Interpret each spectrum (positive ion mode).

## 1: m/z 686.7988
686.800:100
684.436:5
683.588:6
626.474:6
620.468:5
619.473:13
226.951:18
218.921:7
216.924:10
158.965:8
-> Reads as inorganic or metal-containing ion. A better scan would help confirm this. (p = 0.66). RT 10.7 min.

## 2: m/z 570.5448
553.536:50
552.534:100 [C35H70NO3+ (loss of H2O)]
535.529:18
534.524:32 [C35H68NO2+ (loss of 2 H2O)]
326.269:18
285.298:23
284.296:88 [C18H38NO+]
268.265:15 [C17H34NO+]
267.287:18
266.285:42 [C18H36N+]
-> A weak lead: Cer 35:0;O3, C35H71NO4, [M+H]+. (p = 0.51). RT 10.4 min.

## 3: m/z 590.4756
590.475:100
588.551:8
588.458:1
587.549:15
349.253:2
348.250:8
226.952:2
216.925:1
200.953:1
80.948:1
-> Best ion formula, uncertain: C34H65NNaO5+. RT 10.4 min.

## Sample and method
Organism: Mus musculus
Instrument: maXis
Extract: 50% methanol
Health: healthy
Treatment: Salmonella infection
Time: day 15
Material: feces
Sex: female
Method: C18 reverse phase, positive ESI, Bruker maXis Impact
Dataset: SEED - Mouse Fecal Samples
